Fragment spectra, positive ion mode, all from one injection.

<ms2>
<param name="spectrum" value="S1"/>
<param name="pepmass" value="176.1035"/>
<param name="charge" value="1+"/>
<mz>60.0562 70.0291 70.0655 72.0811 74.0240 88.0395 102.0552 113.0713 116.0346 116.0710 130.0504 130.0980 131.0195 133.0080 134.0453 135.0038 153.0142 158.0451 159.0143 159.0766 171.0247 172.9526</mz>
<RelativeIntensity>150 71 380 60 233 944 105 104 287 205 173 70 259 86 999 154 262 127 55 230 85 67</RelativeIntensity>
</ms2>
The ion is C6H14N3O3+. (p = 1.00). RT 51 s.
Assigned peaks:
- 159.0766 C6H11N2O3+ (NH3 lost)
- 130.0980 C5H12N3O+ (CH2O2 lost)
- 130.0504 C5H8NO3+ (CH6N2 lost)
- 116.0710 C5H10NO2+ (CH4N2O lost)
- 116.0346 C4H6NO3+ (C2H8N2 lost)
- 113.0713 C5H9N2O+ (CH5NO2 lost)
- 102.0552 C4H8NO2+ (C2H6N2O lost)
- 88.0395 C3H6NO2+ (C3H8N2O lost)
- 74.0240 C2H4NO2+
- 72.0811 C4H10N+
- 70.0655 C4H8N+
- 70.0291 C3H4NO+

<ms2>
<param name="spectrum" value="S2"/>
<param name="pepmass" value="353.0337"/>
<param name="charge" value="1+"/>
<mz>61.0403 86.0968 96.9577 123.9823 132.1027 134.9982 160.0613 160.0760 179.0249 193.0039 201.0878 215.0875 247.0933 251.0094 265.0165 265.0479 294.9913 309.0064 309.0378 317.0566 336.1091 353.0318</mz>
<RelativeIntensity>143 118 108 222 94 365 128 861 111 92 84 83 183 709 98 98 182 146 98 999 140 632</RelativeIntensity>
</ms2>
Losses from the precursor: HCl to 317.0566. Small ions: 132.1027 C6H14NO2+, 86.0968 C5H12N+. RT 57 s.

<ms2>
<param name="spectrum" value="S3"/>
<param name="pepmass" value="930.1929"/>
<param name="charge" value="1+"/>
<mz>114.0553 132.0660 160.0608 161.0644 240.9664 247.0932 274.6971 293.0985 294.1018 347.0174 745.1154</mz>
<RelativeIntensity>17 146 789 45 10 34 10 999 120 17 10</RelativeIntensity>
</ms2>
Small ions: 160.0608 C6H10NO4+, 132.0660 C5H10NO3+. RT 68 s.

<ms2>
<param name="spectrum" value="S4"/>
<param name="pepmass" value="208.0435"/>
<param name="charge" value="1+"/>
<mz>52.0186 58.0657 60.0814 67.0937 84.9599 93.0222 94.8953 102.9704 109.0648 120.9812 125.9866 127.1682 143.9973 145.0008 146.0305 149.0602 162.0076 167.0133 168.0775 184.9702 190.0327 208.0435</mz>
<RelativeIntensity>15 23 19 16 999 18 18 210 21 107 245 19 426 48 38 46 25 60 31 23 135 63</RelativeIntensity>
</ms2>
Likely inorganic or metal-containing ion. (p = 0.80). RT 204 s.

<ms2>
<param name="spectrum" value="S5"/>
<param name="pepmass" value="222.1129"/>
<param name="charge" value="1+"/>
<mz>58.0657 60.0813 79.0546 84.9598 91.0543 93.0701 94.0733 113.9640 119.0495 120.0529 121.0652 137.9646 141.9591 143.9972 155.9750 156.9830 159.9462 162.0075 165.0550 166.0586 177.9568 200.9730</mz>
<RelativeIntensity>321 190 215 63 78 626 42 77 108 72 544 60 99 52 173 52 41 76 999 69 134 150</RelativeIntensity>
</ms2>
Ion C12H16NO3+, likely [M+H]+ of C12H15NO3; structure open. (p = 0.77). RT 215 s.
Assigned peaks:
- 165.0550 C9H9O3+ (C3H7N lost)
- 121.0652 C8H9O+
- 119.0495 C8H7O+
- 93.0701 C7H9+
- 91.0543 C7H7+
- 79.0546 C6H7+
- 60.0813 C3H10N+
- 58.0657 C3H8N+

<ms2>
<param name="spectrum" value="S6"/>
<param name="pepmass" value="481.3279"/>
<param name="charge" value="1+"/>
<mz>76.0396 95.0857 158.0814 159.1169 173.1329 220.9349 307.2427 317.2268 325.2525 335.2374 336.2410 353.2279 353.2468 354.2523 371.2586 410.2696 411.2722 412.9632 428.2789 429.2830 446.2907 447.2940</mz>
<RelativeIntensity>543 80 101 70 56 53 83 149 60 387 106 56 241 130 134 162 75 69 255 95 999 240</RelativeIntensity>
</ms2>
Losses from the precursor: H2O + NH3 to 446.2907. Small ions: 173.1329 C13H17+, 159.1169 C12H15+, 158.0814 C7H12NO3+, 95.0857 C7H11+, 76.0396 C2H6NO2+. Candidate ion formulas, none certain: C26H45N2O6+ (score 0.48, explains 78%). RT 277 s.

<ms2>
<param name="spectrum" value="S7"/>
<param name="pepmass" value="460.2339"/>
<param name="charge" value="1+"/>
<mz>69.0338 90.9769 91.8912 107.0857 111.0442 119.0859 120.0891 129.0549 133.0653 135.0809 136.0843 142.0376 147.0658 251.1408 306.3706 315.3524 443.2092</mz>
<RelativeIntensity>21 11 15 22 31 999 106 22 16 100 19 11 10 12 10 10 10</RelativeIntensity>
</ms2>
Best ion formula, uncertain: C25H34NO7+. (p = 0.77). RT 373 s.
Assigned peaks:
- 135.0809 C9H11O+
- 119.0859 C9H11+

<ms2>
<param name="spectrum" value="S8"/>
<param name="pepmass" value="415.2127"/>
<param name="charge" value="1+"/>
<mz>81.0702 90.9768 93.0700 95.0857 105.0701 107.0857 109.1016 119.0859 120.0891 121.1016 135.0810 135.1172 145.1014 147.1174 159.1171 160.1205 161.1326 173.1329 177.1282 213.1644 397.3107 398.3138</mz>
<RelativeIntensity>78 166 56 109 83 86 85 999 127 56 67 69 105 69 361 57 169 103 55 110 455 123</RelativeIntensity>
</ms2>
Best ion formula, uncertain: C24H31O6+. (p = 0.80). RT 376 s.
Assigned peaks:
- 213.1644 C16H21+
- 177.1282 C12H17O+
- 173.1329 C13H17+
- 161.1326 C12H17+
- 159.1171 C12H15+
- 147.1174 C11H15+
- 145.1014 C11H13+
- 135.1172 C10H15+
- 135.0810 C9H11O+
- 121.1016 C9H13+
- 119.0859 C9H11+
- 109.1016 C8H13+
- 107.0857 C8H11+
- 105.0701 C8H9+
- 95.0857 C7H11+
- 93.0700 C7H9+
- 81.0702 C6H9+

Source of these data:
Species: Rattus norvegicus
Mass spectrometer: Q Exactive
Sex: female
Title: Nicotine Feeding Response Metabolomics
